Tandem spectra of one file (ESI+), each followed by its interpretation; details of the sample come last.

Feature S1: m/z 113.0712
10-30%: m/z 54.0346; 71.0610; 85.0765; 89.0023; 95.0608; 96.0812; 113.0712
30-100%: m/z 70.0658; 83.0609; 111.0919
C5H9N2O+; most likely C5H8N2O as [M+H]+. No structure assigned. Elutes at 3.8 min.
Ranked candidates for C5H8N2O [M+H]+: 2H-pyrimidin-1-ylmethanol, OCN1C=CC=NC1: 0.05; 3-(2-oxoethylamino)propanenitrile, N#CCCNCC=O: 0.05; not listed: 0.90
Annotated peaks: 113.0712 C5H9N2O+ (precursor); 95.0608 C5H7N2+ (loss of H2O); 85.0765 C4H9N2+ (loss of CO); 83.0609 C4H7N2+ (loss of CH2O); 71.0610 C3H7N2+ (loss of C2H2O); 70.0658 C4H8N+ (loss of HNCO); 54.0346 C3H4N+ (loss of C2H5NO)

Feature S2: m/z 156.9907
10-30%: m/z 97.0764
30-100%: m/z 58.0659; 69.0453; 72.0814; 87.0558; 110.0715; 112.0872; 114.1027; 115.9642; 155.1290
No formula scored well. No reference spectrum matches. Elutes at 3.8 min.

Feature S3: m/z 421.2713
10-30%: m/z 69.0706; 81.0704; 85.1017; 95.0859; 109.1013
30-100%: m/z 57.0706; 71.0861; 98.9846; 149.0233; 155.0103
Tentative composition C21H42O6P+. Elutes at 3.8 min.
Ranked candidates for C21H41O6P [M+H]+: CPA(18:0/0:0), CCCCCCCCCCCCCCCCCC(=O)OCC1COP(=O)(O)O1: 0.41; not listed: 0.59
Annotated peaks: 155.0103 C3H8O5P+; 149.0233 C8H5O3+; 109.1013 C8H13+; 98.9846 H4O4P+; 95.0859 C7H11+; 85.1017 C6H13+; 81.0704 C6H9+; 71.0861 C5H11+; 69.0706 C5H9+; 57.0706 C4H9+

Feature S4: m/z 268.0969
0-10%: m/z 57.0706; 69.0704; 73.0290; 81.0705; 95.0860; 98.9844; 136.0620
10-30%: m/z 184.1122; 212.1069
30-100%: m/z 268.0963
Tentative composition C16H14NO3+. Possibly formed in the source. Elutes at 3.8 min.
Annotated peaks: 268.0963 C16H14NO3+ (precursor); 212.1069 C14H14NO+ (loss of C2O2); 184.1122 C13H14N+ (loss of C3O3); 81.0705 C6H9+ (loss of C10H5NO3); 73.0290 C3H5O2+ (loss of C13H9NO)

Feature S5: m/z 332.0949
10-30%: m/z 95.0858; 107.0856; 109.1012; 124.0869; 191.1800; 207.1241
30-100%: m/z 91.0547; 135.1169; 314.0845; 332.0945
Mass differences fit H2O to 314.0845. Tentative formulas, best first: C11H19NNaO9+ (56% of fragment height); C17H18NO4S+ (56% of fragment height). The first would be C11H19NO9 as [M+Na]+. Assuming C11H19NNaO9+: fragments: 314.0845 C11H17NNaO8+, 109.1012 C8H13+, 107.0856 C8H11+, 95.0858 C7H11+, 91.0547 C7H7+. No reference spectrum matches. Elutes at 3.8 min.

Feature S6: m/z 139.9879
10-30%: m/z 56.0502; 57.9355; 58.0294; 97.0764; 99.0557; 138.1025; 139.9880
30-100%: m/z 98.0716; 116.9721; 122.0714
No formula scored well. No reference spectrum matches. Elutes at 3.8 min.

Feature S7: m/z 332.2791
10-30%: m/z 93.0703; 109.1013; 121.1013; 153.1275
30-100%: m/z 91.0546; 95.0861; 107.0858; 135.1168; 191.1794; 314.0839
The ion is C18H38NO4+. Elutes at 3.8 min.
Annotated peaks: 153.1275 C10H17O+ (loss of C8H21NO3); 135.1168 C10H15+ (loss of C8H23NO4); 121.1013 C9H13+; 109.1013 C8H13+; 107.0858 C8H11+; 95.0861 C7H11+; 93.0703 C7H9+; 91.0546 C7H7+

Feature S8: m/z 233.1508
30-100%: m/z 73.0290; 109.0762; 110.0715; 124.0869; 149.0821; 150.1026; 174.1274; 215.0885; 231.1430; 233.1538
Small ions: 174.1274 C12H16N+, 150.1026 C8H12N3+, 149.0821 C7H9N4+, 124.0869 C6H10N3+, 110.0715 C5H8N3+. No formula scored well. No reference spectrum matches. Elutes at 3.8 min.

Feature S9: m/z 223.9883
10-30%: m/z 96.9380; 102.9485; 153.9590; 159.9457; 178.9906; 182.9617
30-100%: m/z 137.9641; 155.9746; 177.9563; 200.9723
Reads as inorganic or metal-containing ion. Elutes at 3.8 min.

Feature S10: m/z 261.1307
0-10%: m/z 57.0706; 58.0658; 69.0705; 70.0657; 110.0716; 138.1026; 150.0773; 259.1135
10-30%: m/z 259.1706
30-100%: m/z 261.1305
Small ions: 138.1026 C7H12N3+, 110.0716 C5H8N3+. No formula scored well. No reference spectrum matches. Elutes at 3.8 min.

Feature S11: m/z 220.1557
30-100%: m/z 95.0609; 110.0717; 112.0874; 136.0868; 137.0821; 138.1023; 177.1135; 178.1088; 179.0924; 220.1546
Tentative composition C11H18N5+. Elutes at 3.8 min.
Annotated peaks: 220.1546 C11H18N5+ (precursor); 178.1088 C8H12N5+ (loss of C3H6); 138.1023 C7H12N3+ (loss of C4H6N2); 137.0821 C6H9N4+ (loss of C5H9N); 136.0868 C7H10N3+ (loss of C4H8N2); 112.0874 C5H10N3+ (loss of C6H8N2); 110.0717 C5H8N3+ (loss of C6H10N2); 95.0609 C5H7N2+ (loss of C6H11N3)

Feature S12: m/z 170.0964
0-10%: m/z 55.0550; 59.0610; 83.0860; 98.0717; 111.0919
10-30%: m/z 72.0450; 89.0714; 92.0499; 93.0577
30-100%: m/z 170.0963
The ion is C12H12N+. Elutes at 3.8 min.

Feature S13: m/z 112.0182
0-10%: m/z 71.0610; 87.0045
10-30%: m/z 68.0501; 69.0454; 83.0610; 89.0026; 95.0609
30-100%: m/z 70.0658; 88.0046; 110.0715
No formula scored well. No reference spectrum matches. Elutes at 3.8 min.

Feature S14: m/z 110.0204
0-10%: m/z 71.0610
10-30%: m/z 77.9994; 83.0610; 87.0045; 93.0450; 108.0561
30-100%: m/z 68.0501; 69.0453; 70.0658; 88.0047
No formula scored well. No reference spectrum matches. Elutes at 3.8 min.

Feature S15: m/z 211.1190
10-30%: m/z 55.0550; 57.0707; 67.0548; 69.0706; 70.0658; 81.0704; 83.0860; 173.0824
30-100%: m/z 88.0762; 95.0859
Tentative composition C9H15N4O2+. The call may need more than this one scan. Elutes at 3.8 min.
Annotated peaks: 95.0859 C7H11+ (loss of C2H4N4O2); 88.0762 C4H10NO+ (loss of C5H5N3O); 83.0860 C6H11+ (loss of C3H4N4O2); 81.0704 C6H9+ (loss of C3H6N4O2); 70.0658 C4H8N+ (loss of C5H7N3O2); 69.0706 C5H9+ (loss of C4H6N4O2); 67.0548 C5H7+ (loss of C4H8N4O2); 57.0707 C4H9+ (loss of C5H6N4O2); 55.0550 C4H7+ (loss of C5H8N4O2)

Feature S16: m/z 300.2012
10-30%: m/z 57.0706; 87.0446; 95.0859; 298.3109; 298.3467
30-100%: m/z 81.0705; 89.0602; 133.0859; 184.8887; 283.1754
Tentative composition C12H30NO7+. Elutes at 3.9 min.
Ranked candidates for C12H26O7 [M+NH4]+: Hexaethylene glycol, OCCOCCOCCOCCOCCOCCO: 0.30; not listed: 0.70
Annotated peaks: 283.1754 C12H27O7+ (loss of NH3); 133.0859 C6H13O3+ (loss of C6H17NO4); 95.0859 C7H11+; 89.0602 C4H9O2+; 87.0446 C4H7O2+; 81.0705 C6H9+; 57.0706 C4H9+

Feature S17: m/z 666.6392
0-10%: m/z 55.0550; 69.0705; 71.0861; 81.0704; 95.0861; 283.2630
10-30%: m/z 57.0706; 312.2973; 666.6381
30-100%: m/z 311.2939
Tentatively dimethylbis[2-(octadecanoyloxy)ethyl]azanium, CCCCCCCCCCCCCCCCCC(=O)OCC[N+](C)(C)CCOC(=O)CCCCCCCCCCCCCCCCC or a related isomer (C42H84NO4, [M]+). Class: Fatty Acyls. Elutes at 3.9 min.
Ranked candidates for C42H84NO4 [M]+: dimethylbis[2-(octadecanoyloxy)ethyl]azanium, CCCCCCCCCCCCCCCCCC(=O)OCC[N+](C)(C)CCOC(=O)CCCCCCCCCCCCCCCCC: 0.58; not listed: 0.42
Annotated peaks: 666.6381 C42H84NO4+ (precursor); 311.2939 C20H39O2+; 283.2630 C18H35O2+; 95.0861 C7H11+; 81.0704 C6H9+; 71.0861 C5H11+; 69.0705 C5H9+; 57.0706 C4H9+; 55.0550 C4H7+

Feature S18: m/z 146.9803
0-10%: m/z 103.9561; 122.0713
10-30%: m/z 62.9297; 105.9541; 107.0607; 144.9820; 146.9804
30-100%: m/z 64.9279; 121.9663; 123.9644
Reads as inorganic or metal-containing ion. Elutes at 3.9 min.

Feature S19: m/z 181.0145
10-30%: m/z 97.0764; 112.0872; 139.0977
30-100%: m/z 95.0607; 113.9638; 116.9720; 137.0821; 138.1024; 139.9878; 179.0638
Reads as inorganic or metal-containing ion. A better scan would help confirm this. Elutes at 3.9 min.

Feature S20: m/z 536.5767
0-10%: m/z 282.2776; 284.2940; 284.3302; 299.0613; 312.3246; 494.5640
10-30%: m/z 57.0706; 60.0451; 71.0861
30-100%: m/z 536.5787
Tentatively N-hexadecyl-N-octadecylacetamide, CCCCCCCCCCCCCCCCCCN(CCCCCCCCCCCCCCCC)C(C)=O or a related isomer (C36H73NO, [M+H]+). Class: Carboxylic acids and derivatives. Elutes at 3.9 min.
Ranked candidates for C36H73NO [M+H]+: N-hexadecyl-N-octadecylacetamide, CCCCCCCCCCCCCCCCCCN(CCCCCCCCCCCCCCCC)C(C)=O: 0.53; not listed: 0.47
Annotated peaks: 536.5787 C36H74NO+ (precursor); 284.2940 C18H38NO+; 71.0861 C5H11+; 60.0451 C2H6NO+; 57.0706 C4H9+

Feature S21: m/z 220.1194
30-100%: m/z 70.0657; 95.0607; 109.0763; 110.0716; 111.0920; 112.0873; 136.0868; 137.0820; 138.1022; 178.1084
Tentative composition C10H14N5O+. This ion alone may not settle the call. Elutes at 3.9 min.
Annotated peaks: 178.1084 C8H12N5+ (loss of C2H2O); 138.1022 C7H12N3+ (loss of C3H2N2O); 137.0820 C6H9N4+ (loss of C4H5NO); 136.0868 C7H10N3+ (loss of C3H4N2O); 112.0873 C5H10N3+ (loss of C5H4N2O); 111.0920 C6H11N2+ (loss of C4H3N3O); 110.0716 C5H8N3+ (loss of C5H6N2O); 109.0763 C6H9N2+ (loss of C4H5N3O); 95.0607 C5H7N2+ (loss of C5H7N3O); 70.0657 C4H8N+ (loss of C6H6N4O)

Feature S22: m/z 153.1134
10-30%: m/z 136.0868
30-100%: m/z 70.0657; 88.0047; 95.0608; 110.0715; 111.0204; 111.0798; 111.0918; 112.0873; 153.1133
Tentative composition C7H13N4+. Elutes at 3.9 min.
Annotated peaks: 153.1133 C7H13N4+ (precursor); 136.0868 C7H10N3+ (loss of NH3); 112.0873 C5H10N3+ (loss of C2H3N); 111.0918 C6H11N2+ (loss of CH2N2); 110.0715 C5H8N3+ (loss of C2H5N); 95.0608 C5H7N2+ (loss of C2H6N2); 70.0657 C4H8N+ (loss of C3H5N3)

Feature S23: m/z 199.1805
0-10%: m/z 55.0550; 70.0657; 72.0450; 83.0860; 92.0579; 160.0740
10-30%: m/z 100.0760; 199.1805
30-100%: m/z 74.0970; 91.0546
Tentative composition C11H23N2O+. This ion alone may not settle the call. Elutes at 3.9 min.
Annotated peaks: 199.1805 C11H23N2O+ (precursor); 100.0760 C5H10NO+ (loss of C6H13N); 91.0546 C7H7+ (loss of C4H16N2O); 83.0860 C6H11+ (loss of C5H12N2O); 74.0970 C4H12N+ (loss of C7H11NO); 72.0450 C3H6NO+ (loss of C8H17N); 70.0657 C4H8N+ (loss of C7H15NO); 55.0550 C4H7+ (loss of C7H16N2O)

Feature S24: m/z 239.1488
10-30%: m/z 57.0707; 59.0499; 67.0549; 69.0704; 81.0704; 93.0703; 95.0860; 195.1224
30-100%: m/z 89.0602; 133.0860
Likely pentaethylene glycol, OCCOCCOCCOCCOCCO (C10H22O6, [M+H]+). Elutes at 3.9 min.
Ranked candidates for C10H22O6 [M+H]+: pentaethylene glycol, OCCOCCOCCOCCOCCO: 0.82; not listed: 0.18
Annotated peaks: 195.1224 C8H19O5+ (loss of C2H4O); 133.0860 C6H13O3+ (*CCOCCOCCO); 95.0860 C7H11+ (loss of C3H12O6); 93.0703 C7H9+ (loss of C3H14O6); 89.0602 C4H9O2+ (*CCOCCO); 81.0704 C6H9+ (loss of C4H14O6); 69.0704 C5H9+ (loss of C5H14O6); 67.0549 C5H7+ (loss of C5H16O6); 59.0499 C3H7O+ (loss of C7H16O5); 57.0707 C4H9+ (loss of C6H14O6)

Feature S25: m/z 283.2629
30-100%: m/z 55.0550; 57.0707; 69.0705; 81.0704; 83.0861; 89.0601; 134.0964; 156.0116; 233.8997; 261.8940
C18H35O2+; most likely C18H34O2 as [M+H]+. No structure assigned. Class: Fatty Acyls. A better scan would help confirm this. Elutes at 3.9 min.
Annotated peaks: 83.0861 C6H11+; 81.0704 C6H9+; 69.0705 C5H9+; 57.0707 C4H9+; 55.0550 C4H7+

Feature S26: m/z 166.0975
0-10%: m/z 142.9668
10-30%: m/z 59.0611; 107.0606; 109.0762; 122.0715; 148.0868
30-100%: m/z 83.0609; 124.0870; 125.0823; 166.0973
C8H12N3O+; most likely C8H11N3O as [M+H]+. No structure assigned. Elutes at 3.9 min.
Ranked candidates for C8H11N3O [M+H]+: N-(2,5-dimethylpyrimidin-4-yl)acetamide, CC(=O)Nc1nc(C)ncc1C (in silico): 0.09; CC(=O)Nc1cnc(C)nc1C (in silico): 0.04; CC(=O)Nc1nc(C)cnc1C (in silico): 0.04; not listed: 0.83
Annotated peaks: 166.0973 C8H12N3O+ (precursor); 148.0868 C8H10N3+ (loss of H2O); 124.0870 C6H10N3+ (loss of C2H2O); 122.0715 C6H8N3+ (loss of C2H4O); 109.0762 C6H9N2+ (loss of C2H3NO); 107.0606 C6H7N2+ (loss of C2H5NO); 83.0609 C4H7N2+ (loss of C4H5NO); 59.0611 C2H7N2+ (loss of C6H5NO)

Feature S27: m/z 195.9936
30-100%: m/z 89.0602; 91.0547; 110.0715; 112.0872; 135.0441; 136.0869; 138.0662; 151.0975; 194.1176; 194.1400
No formula scored well. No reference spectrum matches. Elutes at 3.9 min.

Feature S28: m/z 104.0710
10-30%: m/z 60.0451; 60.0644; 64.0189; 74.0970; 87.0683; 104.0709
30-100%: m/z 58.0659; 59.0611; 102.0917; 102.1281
Tentative composition C4H10NO2+. Elutes at 3.9 min.

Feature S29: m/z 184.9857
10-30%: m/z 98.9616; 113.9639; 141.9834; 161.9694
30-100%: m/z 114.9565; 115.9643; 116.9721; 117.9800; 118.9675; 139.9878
Reads as inorganic or metal-containing ion. Elutes at 3.9 min.

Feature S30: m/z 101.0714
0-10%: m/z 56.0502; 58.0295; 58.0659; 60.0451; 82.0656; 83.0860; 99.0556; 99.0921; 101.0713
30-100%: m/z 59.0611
C4H9N2O+; most likely C4H8N2O as [M+H]+. No structure assigned. Elutes at 3.9 min.
Annotated peaks: 101.0713 C4H9N2O+ (precursor); 60.0451 C2H6NO+ (loss of C2H3N); 59.0611 C2H7N2+ (loss of C2H2O); 58.0659 C3H8N+ (loss of HNCO); 56.0502 C3H6N+ (loss of CH3NO)

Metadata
Species: Mus musculus
MS platform: Q Exactive
Preparation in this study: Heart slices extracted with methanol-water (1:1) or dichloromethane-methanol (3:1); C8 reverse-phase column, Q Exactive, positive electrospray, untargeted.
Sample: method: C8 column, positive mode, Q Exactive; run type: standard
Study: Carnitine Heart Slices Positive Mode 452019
